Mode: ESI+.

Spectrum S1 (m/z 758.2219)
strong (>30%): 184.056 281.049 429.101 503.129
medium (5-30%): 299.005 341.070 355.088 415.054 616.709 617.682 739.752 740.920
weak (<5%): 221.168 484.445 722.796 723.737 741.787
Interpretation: Reads as siloxane background ion. This scan alone may not settle the call. Eluted at 1371 s.

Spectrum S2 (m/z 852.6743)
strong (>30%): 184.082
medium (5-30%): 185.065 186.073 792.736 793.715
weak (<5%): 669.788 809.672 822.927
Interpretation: Best ion formula, uncertain: C50H93NO7P+. What was isolated is the M+2 isotope of that ion. Eluted at 1375 s.

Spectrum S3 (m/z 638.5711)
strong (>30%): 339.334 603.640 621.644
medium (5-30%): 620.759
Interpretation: Best ion formula, uncertain: C39H76NO5+. This scan alone may not settle the call. Some main peaks are unassigned, so the spectrum may be mixed. Eluted at 1401 s.

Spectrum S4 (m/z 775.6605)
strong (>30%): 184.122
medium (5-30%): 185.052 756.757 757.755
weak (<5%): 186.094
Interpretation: Best ion formula, uncertain: C44H90N2O6P+. What was isolated is the M+2 isotope of that ion. Eluted at 1360 s.

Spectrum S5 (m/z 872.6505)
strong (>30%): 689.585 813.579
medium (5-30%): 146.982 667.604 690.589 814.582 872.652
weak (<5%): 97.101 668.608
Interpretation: C50H92NNaO7P+; most likely C50H92NO7P as [M+Na]+. No structure assigned. Likely class: Glycerophospholipids. Eluted at 1376 s.
Annotated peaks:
- 146.982 = C2H5NaO4P+
- 667.604 = C45H79O3+
- 813.579 = C47H83NaO7P+ loss of C3H9N
- 872.652 = C50H92NNaO7P+ precursor

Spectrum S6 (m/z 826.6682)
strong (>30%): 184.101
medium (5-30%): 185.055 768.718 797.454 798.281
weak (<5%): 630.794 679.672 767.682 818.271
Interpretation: Best ion formula, uncertain: C48H93NO7P+. This scan alone may not settle the call. Eluted at 1387 s.

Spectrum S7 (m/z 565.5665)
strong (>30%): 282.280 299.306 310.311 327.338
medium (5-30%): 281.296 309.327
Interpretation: [M+H]+ of C36H72N2O2; probably N-[2-(hexadecanoylamino)ethyl]octadecanamide, CCCCCCCCCCCCCCCCCC(=O)NCCNC(=O)CCCCCCCCCCCCCCC or a near isomer. Likely class: Fatty Acyls. Eluted at 1370 s.
Annotated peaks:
- 281.296 = C18H37N2+
- 282.280 = C18H36NO+
- 299.306 = C18H39N2O+
- 309.327 = C20H41N2+
- 310.311 = C20H40NO+
- 327.338 = C20H43N2O+
Candidates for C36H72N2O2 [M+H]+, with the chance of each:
- N-[2-(hexadecanoylamino)ethyl]octadecanamide, CCCCCCCCCCCCCCCCCC(=O)NCCNC(=O)CCCCCCCCCCCCCCC 73%
- none of these 27%

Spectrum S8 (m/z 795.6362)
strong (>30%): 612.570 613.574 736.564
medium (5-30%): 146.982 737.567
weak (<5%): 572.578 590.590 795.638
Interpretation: C44H89N2NaO6P+; most likely C44H89N2O6P as [M+Na]+. No structure assigned. Likely class: Sphingolipids. Eluted at 1361 s.
Annotated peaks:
- 146.982 = C2H5NaO4P+
- 736.564 = C41H80NNaO6P+ loss of C3H9N
- 795.638 = C44H89N2NaO6P+ precursor

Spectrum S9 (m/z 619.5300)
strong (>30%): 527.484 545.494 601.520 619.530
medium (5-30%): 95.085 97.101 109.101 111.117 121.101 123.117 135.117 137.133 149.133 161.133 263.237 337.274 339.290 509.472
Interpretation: C39H71O5+; most likely C39H70O5 as [M+H]+. No structure assigned. Eluted at 1353 s.
Annotated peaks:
- 95.085 = C7H11+
- 97.101 = C7H13+
- 109.101 = C8H13+
- 111.117 = C8H15+
- 121.101 = C9H13+
- 123.117 = C9H15+
- 135.117 = C10H15+
- 137.133 = C10H17+
- 149.133 = C11H17+
- 161.133 = C12H17+
- 263.237 = C18H31O+
- 337.274 = C21H37O3+
- 339.290 = C21H39O3+
- 509.472 = C36H61O+ loss of C3H10O4
- 527.484 = C36H63O2+ loss of C3H8O3
- 545.494 = C36H65O3+ loss of C3H6O2
- 601.520 = C39H69O4+ loss of H2O
- 619.530 = C39H71O5+ precursor

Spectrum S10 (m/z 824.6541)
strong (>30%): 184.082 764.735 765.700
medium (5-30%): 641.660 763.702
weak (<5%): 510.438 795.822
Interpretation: Best ion formula, uncertain: C48H91NO7P+. This scan alone may not settle the call. Eluted at 1358 s.

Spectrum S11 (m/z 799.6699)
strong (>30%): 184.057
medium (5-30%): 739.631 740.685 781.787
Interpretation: Best ion formula, uncertain: C46H92N2O6P+. This scan alone may not settle the call. Some main peaks are unassigned, so the spectrum may be mixed. Eluted at 1386 s.

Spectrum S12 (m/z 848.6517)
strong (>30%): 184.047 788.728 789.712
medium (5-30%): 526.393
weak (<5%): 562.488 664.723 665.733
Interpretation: Ion formula C50H91NO7P+; adduct and structure open. This scan alone may not settle the call. Eluted at 1365 s.

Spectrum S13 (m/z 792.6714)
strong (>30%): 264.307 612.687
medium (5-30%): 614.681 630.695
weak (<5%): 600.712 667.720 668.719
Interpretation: Best ion formula, uncertain: C48H90NO7+. This scan alone may not settle the call. Some main peaks are unassigned, so the spectrum may be mixed. Eluted at 1408 s.

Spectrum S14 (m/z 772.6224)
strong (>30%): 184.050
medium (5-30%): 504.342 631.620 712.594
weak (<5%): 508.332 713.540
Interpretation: C44H87NO7P+; most likely C44H86NO7P as [M+H]+. No structure assigned. Eluted at 1362 s.

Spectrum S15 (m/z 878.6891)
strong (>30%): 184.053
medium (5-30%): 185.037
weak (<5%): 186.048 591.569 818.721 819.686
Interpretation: Tentatively the lipid PC O-44:6 (C52H94NO7P, [M+H]+). What was isolated is the M+2 isotope of that ion. Eluted at 1384 s.

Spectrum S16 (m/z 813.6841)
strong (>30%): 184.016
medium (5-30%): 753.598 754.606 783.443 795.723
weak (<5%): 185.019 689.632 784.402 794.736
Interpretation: Best ion formula, uncertain: C47H94N2O6P+. Eluted at 1368 s.
Annotated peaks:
- 184.016 = C7H7NO3P+

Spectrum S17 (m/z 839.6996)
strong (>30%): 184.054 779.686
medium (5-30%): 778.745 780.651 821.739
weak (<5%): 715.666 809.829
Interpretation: Ion formula C49H96N2O6P+; adduct and structure open. This scan alone may not settle the call. Some main peaks are unassigned, so the spectrum may be mixed. Eluted at 1400 s.

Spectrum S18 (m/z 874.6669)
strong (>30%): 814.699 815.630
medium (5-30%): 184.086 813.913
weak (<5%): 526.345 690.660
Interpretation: Best ion formula, uncertain: C52H93NO7P+. This scan alone may not settle the call. Eluted at 1376 s.

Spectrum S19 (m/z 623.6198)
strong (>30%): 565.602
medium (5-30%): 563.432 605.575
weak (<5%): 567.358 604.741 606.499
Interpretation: Reads as inorganic or metal-containing ion. This scan alone may not settle the call. Eluted at 1371 s.

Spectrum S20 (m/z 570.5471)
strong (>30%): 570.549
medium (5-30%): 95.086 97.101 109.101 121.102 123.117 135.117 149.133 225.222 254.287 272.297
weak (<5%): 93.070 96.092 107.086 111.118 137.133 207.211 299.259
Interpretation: Best ion formula, uncertain: C35H72NO4+. This scan alone may not settle the call. Eluted at 1360 s.
Annotated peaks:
- 93.070 = C7H9+
- 95.086 = C7H11+
- 97.101 = C7H13+
- 107.086 = C8H11+
- 109.101 = C8H13+
- 111.118 = C8H15+
- 121.102 = C9H13+
- 123.117 = C9H15+
- 135.117 = C10H15+
- 137.133 = C10H17+
- 149.133 = C11H17+
- 207.211 = C15H27+
- 225.222 = C15H29O+
- 299.259 = C18H35O3+
- 570.549 = C35H72NO4+ precursor

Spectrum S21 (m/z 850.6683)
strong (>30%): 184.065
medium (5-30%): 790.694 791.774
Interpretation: Likely the lipid PC 42:3 (C50H94NO8P, [M+H-H2O]+). Eluted at 1381 s.

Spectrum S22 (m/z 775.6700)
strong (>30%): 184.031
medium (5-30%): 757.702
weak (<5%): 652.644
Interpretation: Best ion formula, uncertain: C44H92N2O6P+. This scan alone may not settle the call. Eluted at 1387 s.

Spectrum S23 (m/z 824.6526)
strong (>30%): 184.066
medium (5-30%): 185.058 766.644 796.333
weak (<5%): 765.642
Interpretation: Best ion formula, uncertain: C48H91NO7P+. Eluted at 1378 s.

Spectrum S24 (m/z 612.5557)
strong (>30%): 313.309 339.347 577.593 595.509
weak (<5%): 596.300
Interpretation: Best ion formula, uncertain: C37H74NO5+. Eluted at 1399 s.

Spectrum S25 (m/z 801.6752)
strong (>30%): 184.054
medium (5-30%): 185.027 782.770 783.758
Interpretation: Best ion formula, uncertain: C46H92N2O6P+. What was isolated is the M+2 isotope of that ion. Eluted at 1379 s.

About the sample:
MS platform: LTQ Velos ETD
Study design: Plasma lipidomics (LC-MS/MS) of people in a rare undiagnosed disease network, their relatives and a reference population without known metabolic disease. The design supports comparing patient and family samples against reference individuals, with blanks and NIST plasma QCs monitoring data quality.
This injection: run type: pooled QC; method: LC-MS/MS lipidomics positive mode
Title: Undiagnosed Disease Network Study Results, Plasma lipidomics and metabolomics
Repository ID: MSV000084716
